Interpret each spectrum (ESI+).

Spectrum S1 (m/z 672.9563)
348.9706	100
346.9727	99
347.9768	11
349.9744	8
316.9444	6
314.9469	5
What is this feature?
Reads as inorganic or metal-containing ion. Retention 5.2 min.

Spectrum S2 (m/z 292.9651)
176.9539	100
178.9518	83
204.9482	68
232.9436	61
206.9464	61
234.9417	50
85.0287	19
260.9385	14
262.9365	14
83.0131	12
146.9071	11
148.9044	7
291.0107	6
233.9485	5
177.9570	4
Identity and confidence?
Reads as inorganic or metal-containing ion. Retention 5.2 min.

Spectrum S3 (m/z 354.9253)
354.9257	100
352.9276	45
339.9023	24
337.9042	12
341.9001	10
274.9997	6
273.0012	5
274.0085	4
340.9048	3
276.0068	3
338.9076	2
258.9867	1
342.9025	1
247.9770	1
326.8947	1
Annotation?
Reads as inorganic or metal-containing ion. Retention 6.6 min.

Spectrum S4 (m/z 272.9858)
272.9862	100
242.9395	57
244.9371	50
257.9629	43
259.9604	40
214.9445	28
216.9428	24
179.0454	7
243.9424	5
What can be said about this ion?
Reads as inorganic or metal-containing ion. Retention 6.8 min.

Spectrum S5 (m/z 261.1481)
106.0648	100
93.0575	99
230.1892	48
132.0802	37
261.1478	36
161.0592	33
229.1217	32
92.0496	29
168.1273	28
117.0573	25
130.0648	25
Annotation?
Ion formula probably C16H21O3+. This ion alone may not settle the call. Some main peaks are unassigned, so the spectrum may be mixed. Retention 7.2 min.

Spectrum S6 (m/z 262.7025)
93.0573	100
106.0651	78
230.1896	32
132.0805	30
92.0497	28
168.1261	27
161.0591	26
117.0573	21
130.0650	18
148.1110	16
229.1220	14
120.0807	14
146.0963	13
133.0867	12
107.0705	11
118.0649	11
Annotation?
Not annotated. Retention 7.2 min.

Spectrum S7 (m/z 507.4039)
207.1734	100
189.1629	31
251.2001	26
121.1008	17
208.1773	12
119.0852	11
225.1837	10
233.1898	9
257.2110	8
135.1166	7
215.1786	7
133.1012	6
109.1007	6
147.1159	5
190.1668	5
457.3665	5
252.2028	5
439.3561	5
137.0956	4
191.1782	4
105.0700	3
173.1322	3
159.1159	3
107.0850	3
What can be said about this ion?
Ion formula probably C31H55O5+. Retention 7.3 min.
Assigned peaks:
109.1007 C8H13+
119.0852 C9H11+
121.1008 C9H13+
133.1012 C10H13+
135.1166 C10H15+
147.1159 C11H15+
189.1629 C14H21+
207.1734 C14H23O+
215.1786 C16H23+
225.1837 C14H25O2+
233.1898 C16H25O+
251.2001 C16H27O2+
257.2110 C15H29O3+
439.3561 C30H47O2+ (CH8O3 lost)
457.3665 C30H49O3+ (CH6O2 lost)

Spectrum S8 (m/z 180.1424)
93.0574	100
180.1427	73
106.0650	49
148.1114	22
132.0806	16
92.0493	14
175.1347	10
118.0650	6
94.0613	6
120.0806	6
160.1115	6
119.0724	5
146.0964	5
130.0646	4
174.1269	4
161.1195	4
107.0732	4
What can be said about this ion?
Unassigned. Retention 7.3 min.

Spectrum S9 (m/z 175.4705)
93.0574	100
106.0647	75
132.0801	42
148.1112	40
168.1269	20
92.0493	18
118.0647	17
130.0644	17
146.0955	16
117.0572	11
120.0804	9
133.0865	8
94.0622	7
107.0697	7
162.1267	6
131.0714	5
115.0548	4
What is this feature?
Unassigned. Retention 7.3 min.

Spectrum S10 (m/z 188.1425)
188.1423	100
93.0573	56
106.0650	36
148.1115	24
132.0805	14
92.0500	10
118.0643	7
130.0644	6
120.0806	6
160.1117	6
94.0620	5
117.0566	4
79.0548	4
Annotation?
Ion C13H18N+, likely [M+H]+ of C13H17N; structure open. Retention 7.5 min.
Assigned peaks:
79.0548 C6H7+
92.0500 C6H6N+ (C7H12 lost)
93.0573 C6H7N+•
106.0650 C7H8N+ (C6H10 lost)
118.0643 C8H8N+ (C5H10 lost)
120.0806 C8H10N+ (C5H8 lost)
130.0644 C9H8N+ (C4H10 lost)
132.0805 C9H10N+ (C4H8 lost)
148.1115 C10H14N+ (C3H4 lost)
160.1117 C11H14N+ (C2H4 lost)
188.1423 C13H18N+ (precursor)

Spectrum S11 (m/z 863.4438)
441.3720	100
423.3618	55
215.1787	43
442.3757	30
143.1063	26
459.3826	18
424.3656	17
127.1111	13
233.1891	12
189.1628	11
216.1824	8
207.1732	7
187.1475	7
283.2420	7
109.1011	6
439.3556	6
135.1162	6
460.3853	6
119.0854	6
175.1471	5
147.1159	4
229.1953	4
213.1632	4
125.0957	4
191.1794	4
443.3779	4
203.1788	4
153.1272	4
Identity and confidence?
Ion formula probably C42H71O16S+. Retention 7.7 min.
Assigned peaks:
109.1011 C8H13+
119.0854 C9H11+
127.1111 C8H15O+
135.1162 C10H15+
143.1063 C8H15O2+
147.1159 C11H15+
175.1471 C13H19+
187.1475 C14H19+
189.1628 C14H21+
207.1732 C14H23O+
215.1787 C16H23+
229.1953 C17H25+
233.1891 C16H25O+
283.2420 C21H31+
423.3618 C30H47O+
439.3556 C30H47O2+
441.3720 C30H49O2+
459.3826 C30H51O3+

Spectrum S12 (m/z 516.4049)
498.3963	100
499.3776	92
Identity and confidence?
Ion formula probably C32H54NO4+. This ion alone may not settle the call. Retention 7.8 min.
Assigned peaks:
498.3963 C32H52NO3+ (H2O lost)
499.3776 C32H51O4+ (NH3 lost)

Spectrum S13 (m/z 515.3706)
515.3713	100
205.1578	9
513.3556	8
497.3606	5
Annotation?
Ion formula probably C30H52NaO5+. Retention 7.9 min.
Assigned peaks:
205.1578 C14H21O+
497.3606 C30H50NaO4+ (H2O lost)
515.3713 C30H52NaO5+ (precursor)

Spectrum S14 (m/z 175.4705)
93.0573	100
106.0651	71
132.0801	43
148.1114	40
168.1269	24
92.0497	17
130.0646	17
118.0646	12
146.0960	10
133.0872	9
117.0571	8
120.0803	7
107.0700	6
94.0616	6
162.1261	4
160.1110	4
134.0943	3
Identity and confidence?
Unassigned. Retention 7.9 min.

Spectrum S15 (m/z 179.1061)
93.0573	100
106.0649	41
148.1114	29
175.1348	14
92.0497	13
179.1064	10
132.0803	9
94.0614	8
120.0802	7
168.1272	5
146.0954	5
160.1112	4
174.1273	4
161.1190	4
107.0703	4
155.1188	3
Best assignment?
Ion formula probably C11H15O2+. A better scan would help confirm this. Some main peaks are unassigned, so the spectrum may be mixed. Retention 8.0 min.

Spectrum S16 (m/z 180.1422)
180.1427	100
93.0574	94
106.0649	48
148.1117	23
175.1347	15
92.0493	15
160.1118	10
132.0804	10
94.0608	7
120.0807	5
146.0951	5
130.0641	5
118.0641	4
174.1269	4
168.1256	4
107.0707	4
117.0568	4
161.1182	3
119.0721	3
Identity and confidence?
Unassigned. Retention 8.0 min.

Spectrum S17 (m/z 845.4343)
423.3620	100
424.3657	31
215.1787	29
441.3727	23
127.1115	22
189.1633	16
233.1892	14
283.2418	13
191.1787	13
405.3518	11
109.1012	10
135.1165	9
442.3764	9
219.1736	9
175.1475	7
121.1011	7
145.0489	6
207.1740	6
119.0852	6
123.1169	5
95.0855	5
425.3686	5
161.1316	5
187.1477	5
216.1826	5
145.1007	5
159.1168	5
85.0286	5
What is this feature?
Ion formula probably C42H69O15S+. Retention 8.6 min.
Assigned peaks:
85.0286 C4H5O2+
95.0855 C7H11+
109.1012 C8H13+
119.0852 C9H11+
121.1011 C9H13+
123.1169 C9H15+
127.1115 C8H15O+
135.1165 C10H15+
145.0489 C6H9O4+
145.1007 C11H13+
159.1168 C12H15+
161.1316 C12H17+
175.1475 C13H19+
187.1477 C14H19+
189.1633 C14H21+
191.1787 C14H23+
207.1740 C14H23O+
215.1787 C16H23+
219.1736 C15H23O+
233.1892 C16H25O+
283.2418 C21H31+
405.3518 C30H45+
423.3620 C30H47O+
441.3727 C30H49O2+

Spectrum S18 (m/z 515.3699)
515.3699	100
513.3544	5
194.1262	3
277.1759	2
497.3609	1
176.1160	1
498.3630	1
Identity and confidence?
Ion formula probably C30H52NaO5+. Retention 8.7 min.

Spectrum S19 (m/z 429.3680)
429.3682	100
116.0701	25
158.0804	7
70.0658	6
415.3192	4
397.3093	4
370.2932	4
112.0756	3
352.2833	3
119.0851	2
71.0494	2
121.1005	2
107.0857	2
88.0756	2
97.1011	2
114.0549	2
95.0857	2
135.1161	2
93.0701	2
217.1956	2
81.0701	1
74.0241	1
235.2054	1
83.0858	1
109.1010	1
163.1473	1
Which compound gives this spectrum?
Ion formula probably C24H49N2O4+. Class: Carboxylic acids and derivatives. Retention 8.7 min.
Assigned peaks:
70.0658 C4H8N+
71.0494 C4H7O+
74.0241 C2H4NO2+
81.0701 C6H9+
83.0858 C6H11+
88.0756 C4H10NO+
93.0701 C7H9+
95.0857 C7H11+
97.1011 C7H13+
107.0857 C8H11+
109.1010 C8H13+
112.0756 C6H10NO+
114.0549 C5H8NO2+
116.0701 C5H10NO2+
119.0851 C9H11+
121.1005 C9H13+
135.1161 C10H15+
158.0804 C7H12NO3+
163.1473 C12H19+
217.1956 C16H25+
235.2054 C16H27O+
352.2833 C21H38NO3+ (C3H11NO lost)
370.2932 C21H40NO4+ (C3H9N lost)
429.3682 C24H49N2O4+ (precursor)

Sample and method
Sample origin: Lamellodysidea (sponge)
Study design: Marine sponges of many genera from several tropical locations were profiled by LC-MS/MS to study bromotyrosine alkaloids and their link to the microbiome. The design is observational, comparing sponge genera, with technical replicate injections per specimen.
Run details: method: C18 reversed phase, positive ESI, Bruker ImpactII Qq-TOF; material: frozen sponge tissue; setting: Solomon Islands; extract: dichloromethane-methanol (1:1)
Study: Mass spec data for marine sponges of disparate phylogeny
